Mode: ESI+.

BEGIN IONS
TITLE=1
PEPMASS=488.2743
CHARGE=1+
57.069 24 C4H9+
67.055 30 C5H7+
69.071 42 C5H9+
70.074 23
83.049 27 C5H7O+
83.084 97
95.085 47 C7H11+
107.008 19
111.079 84 C5H12NaO+
120.964 78
135.117 33 C10H15+
195.002 85 C3H9NaO6P+
210.049 23 C4H14NNaO5P+
225.161 27
251.235 18 C15H32NaO+
269.797 18
325.273 100
365.264 32 C20H38NaO4+ (C2H6NO3P lost)
END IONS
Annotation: A weak lead: LPE 17:1, C22H44NO7P, [M+Na]+. (p = 0.58). RT 2.0 min.

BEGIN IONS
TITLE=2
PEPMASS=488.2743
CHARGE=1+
55.054 100 C4H7+
68.058 27
69.069 71 C5H9+
79.054 59 C6H7+
81.070 78 C6H9+
97.100 49 C7H13+
104.105 28
118.918 27
120.966 79
135.116 24 C10H15+
136.929 37
142.937 28
155.015 30
196.978 36
206.871 26
224.137 29
224.797 38
368.113 27
END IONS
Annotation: A weak lead: LPC 14:1, C22H44NO7P, [M+Na]+. This ion alone may not settle the call. (p = 0.54). RT 2.0 min.

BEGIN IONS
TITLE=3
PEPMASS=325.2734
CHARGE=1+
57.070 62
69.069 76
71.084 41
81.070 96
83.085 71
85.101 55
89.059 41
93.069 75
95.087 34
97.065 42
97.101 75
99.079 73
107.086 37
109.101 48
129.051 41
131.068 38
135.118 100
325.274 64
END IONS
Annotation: Ion formula C20H37O3+; adduct and structure open. RT 2.0 min.

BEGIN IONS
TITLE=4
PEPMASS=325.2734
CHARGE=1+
55.054 100 C4H7+
57.033 61 C3H5O+
58.036 30
67.055 37
77.037 10
79.054 41 C6H7+
81.069 27
84.960 8
96.926 30
109.099 10
119.085 23 C9H11+
153.069 3
179.078 21
250.816 19
END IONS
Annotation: Best ion formula, uncertain: C20H37O3+. (p = 0.88). RT 2.0 min.

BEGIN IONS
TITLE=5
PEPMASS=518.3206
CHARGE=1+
57.034 23 C3H5O+
57.070 100 C4H9+
59.050 17 C3H7O+
71.085 40 C5H11+
83.085 39 C6H11+
85.100 22
86.098 31
89.060 29
95.086 22 C7H11+
104.105 12
109.096 11
146.980 78
150.088 13 C7H13NNaO+
177.934 11
184.073 25
185.074 14
233.112 17
313.272 18 C19H37O3+
END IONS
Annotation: A weak lead: PC O-16:0, C24H50NO7P, [M+Na]+. (p = 0.75). RT 2.1 min.

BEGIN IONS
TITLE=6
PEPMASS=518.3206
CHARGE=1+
57.033 41 C3H5O+
57.052 28
57.070 100 C4H9+
67.053 18 C5H7+
69.071 16 C5H9+
85.100 18 C6H13+
86.096 94 C5H12N+
87.098 32
89.060 51
98.983 43
105.069 25 C8H9+
124.997 29
136.930 24
185.987 23
194.932 17
196.977 57
208.927 23
230.947 26
END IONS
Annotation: A weak lead: LPC 16:0, C24H50NO7P, [M+Na]+. (p = 0.55). RT 2.1 min.

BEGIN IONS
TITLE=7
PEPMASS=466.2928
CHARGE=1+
55.054 100 C4H7+
57.034 18 C3H5O+
57.070 34 C4H9+
67.053 15
69.070 56 C5H9+
70.071 8
79.054 11 C6H7+
81.070 17 C6H9+
82.072 9
83.084 10
91.051 12
93.068 11
95.085 30 C7H11+
98.061 11
98.983 25 H4O4P+
109.100 27 C8H13+
123.062 7
129.051 9
END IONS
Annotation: Best ion formula, uncertain: C22H45NO7P+. Class: Glycerophospholipids. (p = 0.83). RT 2.1 min.

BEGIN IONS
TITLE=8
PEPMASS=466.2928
55.055 70 C4H7+
57.033 65 C3H5O+
57.070 100 C4H9+
67.054 50 C5H7+
69.071 97 C5H9+
73.028 50 C3H5O2+
81.069 65
83.049 32 C5H7O+
83.085 53 C6H11+
87.044 33 C4H7O2+
95.084 76
97.065 32 C6H9O+
97.101 51 C7H13+
98.983 36
111.079 44
114.054 34 C5H8NO2+
135.114 33
278.143 32
END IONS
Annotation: Probably LPE 17:1, C22H44NO7P, as [M+H]+. (p = 0.85). RT 2.1 min.

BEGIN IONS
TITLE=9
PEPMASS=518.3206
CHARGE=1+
57.034 17 C3H5O+
57.069 25 C4H9+
67.053 8
71.073 17
72.089 30
83.085 27 C6H11+
86.097 25 C5H12N+
95.085 27 C7H11+
96.087 20
109.099 25
142.937 33
146.982 100 C2H5NaO4P+
196.978 17
255.239 11
299.104 25
304.131 15
313.272 14 C19H37O3+
385.118 18
END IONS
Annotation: Best ion formula, uncertain: C24H50NNaO7P+. (p = 0.58). RT 2.1 min.

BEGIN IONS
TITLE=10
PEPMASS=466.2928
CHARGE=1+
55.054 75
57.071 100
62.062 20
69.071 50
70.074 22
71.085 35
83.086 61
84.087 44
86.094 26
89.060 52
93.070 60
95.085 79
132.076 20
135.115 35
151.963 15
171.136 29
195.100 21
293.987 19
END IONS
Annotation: Ion formula C22H45NO7P+; adduct and structure open. This scan alone may not settle the call. RT 2.2 min.

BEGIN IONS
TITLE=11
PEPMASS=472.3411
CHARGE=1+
54.042 23
57.033 52 C3H5O+
58.066 22 C3H8N+
60.081 34 C3H10N+
66.007 20
67.054 48 C5H7+
77.038 35
79.055 57 C6H7+
81.069 20 C6H9+
82.036 23
84.079 33
85.029 100 C4H5O2+
91.055 34 C7H7+
93.068 23
95.086 27 C7H11+
117.068 21
135.043 22
144.099 22
END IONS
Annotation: Best ion formula, uncertain: C29H46NO4+. (p = 0.84). RT 2.2 min.

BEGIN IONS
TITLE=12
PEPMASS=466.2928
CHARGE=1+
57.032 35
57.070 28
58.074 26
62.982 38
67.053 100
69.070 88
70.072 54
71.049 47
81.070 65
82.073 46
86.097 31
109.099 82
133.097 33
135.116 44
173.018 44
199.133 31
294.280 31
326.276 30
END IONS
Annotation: Ion formula C22H45NO7P+; adduct and structure open. This scan alone may not settle the call. RT 2.2 min.

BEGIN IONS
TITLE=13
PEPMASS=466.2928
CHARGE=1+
55.054 100 C4H7+
56.021 26
57.069 35 C4H9+
60.079 23
62.060 38 C2H8NO+
68.058 29
69.068 41
81.070 51 C6H9+
86.096 63 C5H12N+
89.061 21
96.089 20
97.101 76 C7H13+
121.102 58 C9H13+
135.116 42 C10H15+
197.059 15 C13H9O2+
247.831 33
302.104 43
340.827 20
END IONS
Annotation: A weak lead: LPE 17:1, C22H44NO7P, [M+H]+. (p = 0.53). RT 2.2 min.

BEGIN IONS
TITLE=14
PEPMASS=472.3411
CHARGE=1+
57.034 86 C3H5O+
67.054 86 C5H7+
69.071 33 C5H9+
77.038 38 C6H5+
79.054 64 C6H7+
81.069 50 C6H9+
85.027 100
91.054 52 C7H7+
93.069 65 C7H9+
94.040 16 C6H6O+•
100.113 22 C6H14N+
103.054 30 C8H7+
107.085 24 C8H11+
118.075 24
119.087 25
128.061 18
261.022 30
306.772 30
END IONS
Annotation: Best ion formula, uncertain: C29H46NO4+. This scan alone may not settle the call. (p = 0.82). RT 2.2 min.

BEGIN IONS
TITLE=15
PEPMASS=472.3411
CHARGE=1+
55.054 23 C4H7+
58.065 13 C3H8N+
60.056 10
60.080 49 C3H10N+
67.053 22
79.055 17
85.028 100 C4H5O2+
91.054 28 C7H7+
93.069 47 C7H9+
104.056 9
105.068 13
121.100 21 C9H13+
129.067 9
136.921 9
145.097 13
161.002 9
183.114 14
366.832 13
END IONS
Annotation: Best ion formula, uncertain: C29H46NO4+. (p = 0.63). RT 2.2 min.

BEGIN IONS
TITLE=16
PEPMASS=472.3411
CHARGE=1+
51.023 18 C4H3+
55.053 45
57.033 29 C3H5O+
60.082 12
67.055 30 C5H7+
77.037 28
81.069 51 C6H9+
85.028 100 C4H5O2+
86.030 20
91.053 24
115.051 31
117.069 26
143.087 26
144.103 20 C7H14NO2+
176.948 12
229.123 16 C15H17O2+
233.095 14 C17H13O+
356.279 12 C20H38NO4+ (C9H8 lost)
END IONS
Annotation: Best ion formula, uncertain: C29H46NO4+. (p = 0.84). RT 2.2 min.

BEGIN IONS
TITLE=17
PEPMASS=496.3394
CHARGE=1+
60.082 15 C3H10N+
67.053 7 C5H7+
69.068 8
79.053 5
81.068 4
86.095 11
99.043 4
104.105 7
119.086 7 C9H11+
121.100 5
124.997 9
125.059 7 C7H9O2+
171.113 7
184.073 100 C5H15NO4P+
185.075 13
228.056 5
306.837 5
447.306 4
END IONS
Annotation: Ion formula C24H51NO7P+; adduct and structure open. Class: Glycerophospholipids. This scan alone may not settle the call. (p = 0.98). RT 2.2 min.

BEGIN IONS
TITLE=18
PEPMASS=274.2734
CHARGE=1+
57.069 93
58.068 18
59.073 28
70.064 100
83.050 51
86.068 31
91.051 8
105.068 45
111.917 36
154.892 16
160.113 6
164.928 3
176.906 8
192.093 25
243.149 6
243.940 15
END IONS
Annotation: C16H36NO2+; most likely C16H35NO2 as [M+H]+. No structure assigned. RT 2.2 min.

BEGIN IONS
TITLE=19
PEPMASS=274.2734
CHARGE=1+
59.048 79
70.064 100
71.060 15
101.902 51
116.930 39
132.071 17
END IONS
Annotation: Best ion formula, uncertain: C16H36NO2+. RT 2.2 min.

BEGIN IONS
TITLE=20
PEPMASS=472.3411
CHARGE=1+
57.034 19 C3H5O+
59.072 25
60.079 21
61.085 29
67.055 60 C5H7+
77.039 16 C6H5+
85.028 70 C4H5O2+
89.059 100
95.089 16
96.088 12
106.072 21
120.966 16
131.083 31
144.102 21 C7H14NO2+
202.131 32
340.868 15
350.219 16
356.281 13 C20H38NO4+ (C9H8 lost)
END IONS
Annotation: Best ion formula, uncertain: C29H46NO4+. (p = 0.61). RT 2.2 min.

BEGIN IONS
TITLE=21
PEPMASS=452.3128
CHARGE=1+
55.055 16 C4H7+
57.069 100 C4H9+
62.060 53 C2H8NO+
71.084 28
75.043 12 C3H7O2+
81.069 34
83.083 12
89.060 28
97.968 16
98.984 83 H4O4P+
105.068 19
141.045 17
155.009 16 C3H8O5P+
210.160 12
261.128 29
277.825 18
279.189 11
368.286 13
END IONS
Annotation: Best ion formula, uncertain: C22H47NO6P+. (p = 0.60). RT 2.2 min.

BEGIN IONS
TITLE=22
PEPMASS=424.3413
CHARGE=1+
60.081 26 C3H10N+
69.071 13
81.069 12
83.084 11
85.028 100 C4H5O2+
85.064 8 C5H9O+
86.032 10
89.059 8
93.068 4
95.084 6
123.040 11
141.090 6 C8H13O2+
148.121 4
163.149 7
171.117 5 C13H15+
176.154 4
181.157 8
424.341 89 C25H46NO4+ precursor
END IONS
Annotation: Ion formula C25H46NO4+; adduct and structure open. This scan alone may not settle the call. (p = 0.97). RT 2.2 min.

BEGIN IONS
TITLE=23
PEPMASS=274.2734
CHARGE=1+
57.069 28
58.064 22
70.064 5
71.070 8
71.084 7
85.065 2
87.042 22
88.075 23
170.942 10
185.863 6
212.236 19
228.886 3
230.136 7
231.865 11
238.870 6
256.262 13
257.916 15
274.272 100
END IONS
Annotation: Neutral losses: H2O to 256.262. Fragments with one fitting formula: 88.075 C4H10NO+, 70.064 C4H8N+, 57.069 C4H9+. No formula scored well. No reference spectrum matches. RT 2.3 min.

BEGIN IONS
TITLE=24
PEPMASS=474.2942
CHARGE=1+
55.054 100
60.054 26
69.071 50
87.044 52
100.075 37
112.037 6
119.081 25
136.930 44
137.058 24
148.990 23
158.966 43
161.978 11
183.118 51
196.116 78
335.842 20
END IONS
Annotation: Ion formula C22H46NNaO6P+; adduct and structure open. This scan alone may not settle the call. RT 2.3 min.

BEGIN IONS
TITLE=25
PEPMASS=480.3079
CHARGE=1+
55.055 60 C4H7+
57.034 24 C3H5O+
69.069 100 C5H9+
71.087 55
81.070 66 C6H9+
83.086 43 C6H11+
85.100 13
95.084 29
97.100 53 C7H13+
104.108 15 C5H14NO+
107.085 15 C8H11+
109.101 15 C8H13+
111.116 34 C8H15+
125.094 28
131.035 14
135.116 31 C10H15+
149.131 22
166.167 14
END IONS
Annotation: Probably LPE 18:1, C23H46NO7P, as [M+H]+. (p = 0.80). RT 2.3 min.

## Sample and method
Sample origin: Tunicata
Instrument: 6545 Q-TOF LC/MS
Preparation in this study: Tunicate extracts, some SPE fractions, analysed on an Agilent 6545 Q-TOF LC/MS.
Method: Agilent 6545 Q-TOF LC/MS
Material: tunicate
Data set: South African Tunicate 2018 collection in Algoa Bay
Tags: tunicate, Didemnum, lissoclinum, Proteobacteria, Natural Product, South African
